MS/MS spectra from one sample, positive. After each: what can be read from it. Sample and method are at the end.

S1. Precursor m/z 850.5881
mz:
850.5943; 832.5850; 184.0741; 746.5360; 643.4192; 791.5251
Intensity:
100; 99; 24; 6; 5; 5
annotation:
precursor; C48H83NO8P+ loss of H2O; C5H15NO4P+; -; -; C45H76O9P+ loss of C3H9N
Probably PC 40:6;O, C48H84NO9P, as [M+H]+. Elutes at 5.2 min.

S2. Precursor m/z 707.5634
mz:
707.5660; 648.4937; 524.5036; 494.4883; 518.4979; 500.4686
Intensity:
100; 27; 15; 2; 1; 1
Losses from the precursor: C3H9N to 648.4937. Tentative formulas, best first: C38H80N2O7P+ (score 0.10, explains 83%). Elutes at 5.3 min.

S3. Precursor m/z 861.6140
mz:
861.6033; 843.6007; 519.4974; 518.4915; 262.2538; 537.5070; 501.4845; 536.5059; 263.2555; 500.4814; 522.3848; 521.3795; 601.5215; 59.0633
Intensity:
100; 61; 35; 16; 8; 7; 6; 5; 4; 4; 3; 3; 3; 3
Best ion formula, uncertain: C46H86NO13+. The selected precursor is its M+1 isotope peak. Elutes at 5.4 min.

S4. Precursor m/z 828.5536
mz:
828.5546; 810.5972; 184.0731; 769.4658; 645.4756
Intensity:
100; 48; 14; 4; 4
Best ion formula, uncertain: C48H79NO8P+. Elutes at 5.4 min.

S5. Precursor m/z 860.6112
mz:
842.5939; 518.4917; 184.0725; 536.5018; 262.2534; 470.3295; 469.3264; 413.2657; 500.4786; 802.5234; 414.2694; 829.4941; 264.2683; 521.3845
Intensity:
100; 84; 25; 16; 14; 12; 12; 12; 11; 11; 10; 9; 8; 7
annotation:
-; C34H64NO2+; C9H12O4+•; C34H66NO3+; C18H32N+; C29H44NO4+; -; -; -; -; C18H40NO9+; -; C18H34N+; C31H53O6+
The ion is C46H86NO13+. Likely class: Sphingolipids. Elutes at 5.4 min.

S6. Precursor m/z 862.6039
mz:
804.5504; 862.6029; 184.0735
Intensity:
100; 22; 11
Tentatively the lipid Hex2Cer 34:2;O2 (C46H85NO13, [M+H]+). The selected precursor is its M+2 isotope peak. Elutes at 5.5 min.

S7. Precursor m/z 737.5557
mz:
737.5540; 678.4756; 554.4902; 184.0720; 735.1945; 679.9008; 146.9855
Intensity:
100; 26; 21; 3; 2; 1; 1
The ion is C40H79N2NaO6P+. Elutes at 5.7 min.

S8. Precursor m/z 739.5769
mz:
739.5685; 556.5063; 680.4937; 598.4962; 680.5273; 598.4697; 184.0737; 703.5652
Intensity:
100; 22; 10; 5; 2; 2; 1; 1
C40H81N2NaO6P+; most likely C40H81N2O6P as [M+Na]+. No structure assigned. Elutes at 5.7 min.

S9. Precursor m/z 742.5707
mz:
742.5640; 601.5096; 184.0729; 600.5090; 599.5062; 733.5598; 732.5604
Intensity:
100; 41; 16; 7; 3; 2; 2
Tentative formulas, best first: C42H81NO7P+ (score 0.52, explains 70%). If right, neutral C42H80NO7P, [M+H]+. Assuming C42H81NO7P+: fragment formulas: 600.5090 C35H71NO4P+, 599.5062 C39H67O4+, 184.0729 C5H15NO4P+. Elutes at 6.0 min.

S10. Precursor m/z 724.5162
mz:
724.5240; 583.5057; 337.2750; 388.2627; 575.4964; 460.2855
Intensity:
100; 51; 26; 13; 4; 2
Best ion formula, uncertain: C41H73NO7P+. The selected precursor is its M+2 isotope peak. Elutes at 6.4 min.

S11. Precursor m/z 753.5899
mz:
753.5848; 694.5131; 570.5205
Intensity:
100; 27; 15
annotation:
precursor; C38H74NNaO6P+ loss of C3H9N; -
Probably SM 36:1;O2, C41H83N2O6P, as [M+Na]+. Elutes at 6.5 min.

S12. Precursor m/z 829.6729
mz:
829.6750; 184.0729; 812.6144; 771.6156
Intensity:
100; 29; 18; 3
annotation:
precursor; C5H15NO4P+; -; -
Best ion formula, uncertain: C47H94N2O7P+. Elutes at 7.0 min.

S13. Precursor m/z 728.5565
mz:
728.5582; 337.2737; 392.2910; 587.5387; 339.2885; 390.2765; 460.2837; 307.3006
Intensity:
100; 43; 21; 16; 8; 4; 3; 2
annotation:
precursor; C21H37O3+; C20H43NO4P+; C39H71O3+ loss of C2H8NO4P; C21H39O3+; C20H41NO4P+; C23H43NO6P+; C21H39O+
Tentatively the lipid PE O-36:3 (C41H78NO7P, [M+H]+). Elutes at 7.2 min.

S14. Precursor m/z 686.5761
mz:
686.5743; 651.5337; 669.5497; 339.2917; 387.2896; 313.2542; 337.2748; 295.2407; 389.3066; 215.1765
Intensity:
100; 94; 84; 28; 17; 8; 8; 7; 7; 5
Losses from the precursor: NH3 to 669.5497. Elutes at 7.8 min.

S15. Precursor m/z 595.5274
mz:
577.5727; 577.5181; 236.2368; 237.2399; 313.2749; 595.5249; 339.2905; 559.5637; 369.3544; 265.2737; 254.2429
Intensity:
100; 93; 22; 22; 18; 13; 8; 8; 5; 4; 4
The ion is C37H71O5+. Much of the strong signal is not assigned to this ion. Elutes at 8.1 min.

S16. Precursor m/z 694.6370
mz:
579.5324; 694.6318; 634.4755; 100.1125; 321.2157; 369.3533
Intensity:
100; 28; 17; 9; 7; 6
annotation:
C37H71O4+ loss of C6H13NO; precursor; -; C6H14N+; -; C27H45+
Best ion formula, uncertain: C43H84NO5+. Elutes at 8.1 min.

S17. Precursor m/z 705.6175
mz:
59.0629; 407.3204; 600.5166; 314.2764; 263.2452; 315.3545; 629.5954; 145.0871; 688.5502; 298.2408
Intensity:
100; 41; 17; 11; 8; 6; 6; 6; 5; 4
Best ion formula, uncertain: C43H81N2O5+. Another ion of the same compound would help confirm this. Elutes at 8.3 min.

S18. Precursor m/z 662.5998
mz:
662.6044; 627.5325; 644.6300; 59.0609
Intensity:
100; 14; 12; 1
Best ion formula, uncertain: C40H81NNaO4+. Another ion of the same compound would help confirm this. Elutes at 8.3 min.

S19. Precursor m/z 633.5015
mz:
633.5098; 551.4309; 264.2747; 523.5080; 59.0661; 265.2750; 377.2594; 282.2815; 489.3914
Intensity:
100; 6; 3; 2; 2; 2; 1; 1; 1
Best ion formula, uncertain: C37H70NaO6+. Another ion of the same compound would help confirm this. Elutes at 8.4 min.

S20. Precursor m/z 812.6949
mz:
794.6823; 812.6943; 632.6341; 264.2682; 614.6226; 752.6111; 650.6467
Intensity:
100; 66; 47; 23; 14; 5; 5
The ion is C48H94NO8+. Elutes at 8.5 min.

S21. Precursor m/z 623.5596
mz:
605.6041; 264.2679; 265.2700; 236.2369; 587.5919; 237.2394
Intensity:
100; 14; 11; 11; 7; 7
The ion is C39H75O5+. Much of the strong signal is not assigned to this ion. Elutes at 8.5 min.

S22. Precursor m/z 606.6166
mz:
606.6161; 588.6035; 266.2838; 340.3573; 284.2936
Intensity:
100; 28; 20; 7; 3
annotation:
precursor; -; C18H36N+; C22H46NO+; C18H38NO+
The ion is C40H80NO2+. Likely class: Sphingolipids. Elutes at 8.6 min.
Chance of each structure for C40H79NO2 [M+H]+: N-[(E,2S,3R)-3-hydroxyoctadec-4-en-2-yl]docosanamide, CCCCCCCCCCCCCC=CC(O)C(C)NC(=O)CCCCCCCCCCCCCCCCCCCCC, p=0.43; CCCCCCCCCCCCCC=CC(O)CCNC(=O)CCCCCCCCCCCCCCCCCCCCC (in silico), p=0.03; CCCCCCCCCCCCCC=CCC(CO)NC(=O)CCCCCCCCCCCCCCCCCCCCC (in silico), p=0.03; something else, p=0.51

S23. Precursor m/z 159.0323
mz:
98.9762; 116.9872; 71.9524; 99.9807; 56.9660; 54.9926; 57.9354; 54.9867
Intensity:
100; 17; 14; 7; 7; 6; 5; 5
Likely inorganic or metal-containing ion. Elutes at 8.6 min.

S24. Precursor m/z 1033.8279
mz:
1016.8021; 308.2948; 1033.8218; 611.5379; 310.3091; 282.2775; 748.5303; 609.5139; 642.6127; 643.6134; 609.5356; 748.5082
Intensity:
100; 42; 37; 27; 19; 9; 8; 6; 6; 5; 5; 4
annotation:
C61H111NO8P+ loss of NH3; C20H38NO+; precursor; -; C20H40NO+; -; C43H75NO7P+; -; -; -; -; -
Best ion formula, uncertain: C61H114N2O8P+. Elutes at 8.8 min.
Chance of each structure for C61H110NO8P [M+NH4]+: CCC=CCC=CCC=CCC=CCC=CCCCCCCCCCCCCCCCCCCCCCC(=O)OCC(O)COP(=O)(O)OCCNC(=O)CCCCCCCCCC=CCCCCCC, p=0.14; CCCCC=CCCCCCCCCCCCCOCC(COP(=O)(O)OCCNC(=O)CCCCCCCCCC=CCCCCCC)OC(=O)CCCC=CCC=CCC=CCC=CCCCCC, p=0.12; something else, p=0.74

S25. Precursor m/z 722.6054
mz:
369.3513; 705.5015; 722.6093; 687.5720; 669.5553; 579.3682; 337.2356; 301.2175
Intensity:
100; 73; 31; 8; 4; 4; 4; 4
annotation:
C27H45+; -; precursor; C47H75O3+ loss of H2O + NH3; -; -; C20H33O4+; C20H29O2+
Probably CE 20:4;O2, C47H76O4, as [M+NH4]+. Elutes at 8.8 min.

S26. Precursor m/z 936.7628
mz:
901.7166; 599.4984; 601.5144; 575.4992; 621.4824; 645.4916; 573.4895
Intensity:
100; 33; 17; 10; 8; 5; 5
Best ion formula, uncertain: C59H102NO7+. A better scan would help confirm this. Elutes at 9.0 min.

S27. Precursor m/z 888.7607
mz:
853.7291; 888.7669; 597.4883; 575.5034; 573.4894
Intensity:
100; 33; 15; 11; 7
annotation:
C55H97O6+ loss of H2O + NH3; precursor; -; C37H67O4+; C37H65O4+
C55H102NO7+; most likely C55H98O7 as [M+NH4]+. No structure assigned. Likely class: Glycerolipids. Elutes at 9.1 min.

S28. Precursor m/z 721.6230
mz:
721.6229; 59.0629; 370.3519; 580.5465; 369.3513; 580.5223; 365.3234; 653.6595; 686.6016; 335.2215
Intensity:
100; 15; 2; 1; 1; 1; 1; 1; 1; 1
The ion is C47H81N2O3+. Another ion of the same compound would help confirm this. Elutes at 9.2 min.

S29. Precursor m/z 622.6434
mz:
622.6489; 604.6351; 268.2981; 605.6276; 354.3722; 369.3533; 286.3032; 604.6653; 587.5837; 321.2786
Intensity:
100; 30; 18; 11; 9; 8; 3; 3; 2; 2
C41H84NO2+; most likely C41H83NO2 as [M+H]+. No structure assigned. Elutes at 9.2 min.

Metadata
Method: positive mode
Run type: pooled QC
Title: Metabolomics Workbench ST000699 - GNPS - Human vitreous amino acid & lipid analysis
